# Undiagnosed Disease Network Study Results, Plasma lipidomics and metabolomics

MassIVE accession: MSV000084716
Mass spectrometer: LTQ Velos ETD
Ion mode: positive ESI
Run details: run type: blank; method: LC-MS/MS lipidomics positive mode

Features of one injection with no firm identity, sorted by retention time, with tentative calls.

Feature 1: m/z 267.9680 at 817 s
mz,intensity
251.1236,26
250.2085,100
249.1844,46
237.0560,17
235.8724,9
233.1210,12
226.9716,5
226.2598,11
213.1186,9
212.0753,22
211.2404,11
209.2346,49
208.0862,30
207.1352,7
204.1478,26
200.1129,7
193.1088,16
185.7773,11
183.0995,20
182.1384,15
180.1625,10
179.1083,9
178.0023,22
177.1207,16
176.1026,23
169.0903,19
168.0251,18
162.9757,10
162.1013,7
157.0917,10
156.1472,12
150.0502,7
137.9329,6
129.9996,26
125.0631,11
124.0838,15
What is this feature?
Likely inorganic or metal-containing ion. A better scan would help confirm this.

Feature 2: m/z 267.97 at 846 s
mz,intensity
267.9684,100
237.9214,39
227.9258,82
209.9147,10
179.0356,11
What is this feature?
Likely inorganic or metal-containing ion.

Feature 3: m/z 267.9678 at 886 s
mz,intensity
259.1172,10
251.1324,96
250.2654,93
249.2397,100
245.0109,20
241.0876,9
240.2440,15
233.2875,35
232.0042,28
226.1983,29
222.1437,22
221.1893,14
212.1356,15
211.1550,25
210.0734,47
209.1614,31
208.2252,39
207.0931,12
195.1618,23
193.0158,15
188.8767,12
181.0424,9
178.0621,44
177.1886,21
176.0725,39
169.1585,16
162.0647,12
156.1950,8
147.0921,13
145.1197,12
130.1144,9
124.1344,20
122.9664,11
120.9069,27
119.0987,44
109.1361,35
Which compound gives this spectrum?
Likely inorganic or metal-containing ion. A better scan would help confirm this.

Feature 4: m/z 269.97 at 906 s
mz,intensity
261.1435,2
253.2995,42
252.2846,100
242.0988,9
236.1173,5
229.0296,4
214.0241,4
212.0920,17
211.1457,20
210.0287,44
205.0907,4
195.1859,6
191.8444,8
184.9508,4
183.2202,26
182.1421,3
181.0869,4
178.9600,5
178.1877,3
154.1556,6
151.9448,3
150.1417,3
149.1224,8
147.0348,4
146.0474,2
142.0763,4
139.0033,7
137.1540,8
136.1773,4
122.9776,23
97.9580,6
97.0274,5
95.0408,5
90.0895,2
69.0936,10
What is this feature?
Likely inorganic or metal-containing ion. A better scan would help confirm this.

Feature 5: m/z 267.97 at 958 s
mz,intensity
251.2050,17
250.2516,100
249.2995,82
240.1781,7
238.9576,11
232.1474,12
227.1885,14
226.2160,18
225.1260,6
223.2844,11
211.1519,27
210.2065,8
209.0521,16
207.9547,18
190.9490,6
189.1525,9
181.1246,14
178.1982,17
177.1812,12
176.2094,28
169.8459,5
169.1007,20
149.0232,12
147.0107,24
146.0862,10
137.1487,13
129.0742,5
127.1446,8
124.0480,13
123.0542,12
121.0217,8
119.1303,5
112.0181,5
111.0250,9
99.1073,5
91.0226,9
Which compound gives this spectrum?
Likely inorganic or metal-containing ion. A better scan would help confirm this.

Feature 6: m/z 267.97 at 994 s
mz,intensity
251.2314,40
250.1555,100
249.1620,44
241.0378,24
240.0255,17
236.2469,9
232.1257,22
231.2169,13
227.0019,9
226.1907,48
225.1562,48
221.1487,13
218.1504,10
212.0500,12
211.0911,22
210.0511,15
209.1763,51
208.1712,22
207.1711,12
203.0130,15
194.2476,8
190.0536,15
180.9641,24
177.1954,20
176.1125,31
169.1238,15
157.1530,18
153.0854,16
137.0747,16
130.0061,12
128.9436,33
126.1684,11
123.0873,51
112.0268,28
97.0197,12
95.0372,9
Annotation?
Likely inorganic or metal-containing ion. A better scan would help confirm this.

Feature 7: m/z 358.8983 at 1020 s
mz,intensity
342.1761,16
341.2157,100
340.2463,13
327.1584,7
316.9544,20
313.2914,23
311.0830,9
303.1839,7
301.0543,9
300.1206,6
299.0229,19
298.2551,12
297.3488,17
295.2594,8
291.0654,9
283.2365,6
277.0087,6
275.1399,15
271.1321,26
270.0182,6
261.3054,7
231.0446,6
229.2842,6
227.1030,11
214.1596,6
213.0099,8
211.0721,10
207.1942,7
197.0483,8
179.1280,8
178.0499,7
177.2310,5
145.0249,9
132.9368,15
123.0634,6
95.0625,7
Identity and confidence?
Likely inorganic or metal-containing ion. A better scan would help confirm this.

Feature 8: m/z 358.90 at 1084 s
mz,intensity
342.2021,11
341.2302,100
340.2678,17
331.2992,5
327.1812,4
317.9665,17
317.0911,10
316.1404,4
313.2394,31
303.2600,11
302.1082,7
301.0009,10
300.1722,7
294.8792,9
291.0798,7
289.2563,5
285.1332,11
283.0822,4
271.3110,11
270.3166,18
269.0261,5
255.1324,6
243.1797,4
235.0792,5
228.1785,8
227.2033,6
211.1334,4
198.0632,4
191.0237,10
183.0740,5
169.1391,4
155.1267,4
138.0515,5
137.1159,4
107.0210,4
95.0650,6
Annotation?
Likely inorganic or metal-containing ion. A better scan would help confirm this.

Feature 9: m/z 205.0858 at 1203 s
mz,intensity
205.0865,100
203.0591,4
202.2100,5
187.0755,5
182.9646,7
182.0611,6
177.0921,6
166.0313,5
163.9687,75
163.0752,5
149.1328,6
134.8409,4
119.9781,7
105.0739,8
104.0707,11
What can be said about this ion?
No formula scored well. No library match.

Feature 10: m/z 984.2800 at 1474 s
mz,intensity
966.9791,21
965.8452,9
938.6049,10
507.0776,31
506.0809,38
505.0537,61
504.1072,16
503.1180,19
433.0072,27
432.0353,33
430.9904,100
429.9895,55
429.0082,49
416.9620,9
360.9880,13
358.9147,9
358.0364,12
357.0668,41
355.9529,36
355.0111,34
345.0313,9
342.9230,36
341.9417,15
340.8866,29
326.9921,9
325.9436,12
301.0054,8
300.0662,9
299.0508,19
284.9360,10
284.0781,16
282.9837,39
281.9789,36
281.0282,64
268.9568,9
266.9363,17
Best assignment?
Likely siloxane background ion. A better scan would help confirm this.

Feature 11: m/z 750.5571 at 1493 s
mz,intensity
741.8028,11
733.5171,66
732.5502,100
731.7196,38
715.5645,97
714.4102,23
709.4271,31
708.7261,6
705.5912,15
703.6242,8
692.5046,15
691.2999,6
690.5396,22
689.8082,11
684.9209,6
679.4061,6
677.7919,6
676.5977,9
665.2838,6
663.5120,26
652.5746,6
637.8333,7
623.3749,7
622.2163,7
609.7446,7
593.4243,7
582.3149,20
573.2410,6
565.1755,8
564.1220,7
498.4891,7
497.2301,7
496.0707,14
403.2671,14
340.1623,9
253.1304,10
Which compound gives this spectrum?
No formula scored well. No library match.

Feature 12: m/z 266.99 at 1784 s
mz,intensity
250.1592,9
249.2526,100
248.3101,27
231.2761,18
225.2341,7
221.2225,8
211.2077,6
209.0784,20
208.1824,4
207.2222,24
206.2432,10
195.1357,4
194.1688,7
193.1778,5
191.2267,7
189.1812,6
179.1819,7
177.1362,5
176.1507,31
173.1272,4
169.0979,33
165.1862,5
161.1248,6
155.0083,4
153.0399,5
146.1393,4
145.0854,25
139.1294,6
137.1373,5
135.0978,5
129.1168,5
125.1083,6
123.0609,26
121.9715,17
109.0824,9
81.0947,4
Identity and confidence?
Likely inorganic or metal-containing ion. A better scan would help confirm this.

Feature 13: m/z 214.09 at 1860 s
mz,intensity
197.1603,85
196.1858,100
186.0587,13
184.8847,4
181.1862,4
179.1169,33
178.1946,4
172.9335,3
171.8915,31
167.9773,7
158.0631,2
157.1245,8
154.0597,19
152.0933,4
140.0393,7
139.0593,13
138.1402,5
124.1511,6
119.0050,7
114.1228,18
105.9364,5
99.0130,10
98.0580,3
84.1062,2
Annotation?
No formula scored well. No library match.

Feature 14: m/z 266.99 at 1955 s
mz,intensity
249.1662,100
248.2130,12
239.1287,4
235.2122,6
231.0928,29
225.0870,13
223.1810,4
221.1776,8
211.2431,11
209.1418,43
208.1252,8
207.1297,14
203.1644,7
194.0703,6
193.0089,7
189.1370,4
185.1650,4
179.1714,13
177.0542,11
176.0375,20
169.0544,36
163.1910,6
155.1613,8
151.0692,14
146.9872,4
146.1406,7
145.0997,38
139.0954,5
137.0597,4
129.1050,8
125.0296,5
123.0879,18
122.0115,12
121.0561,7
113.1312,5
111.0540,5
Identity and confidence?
Likely inorganic or metal-containing ion. A better scan would help confirm this.
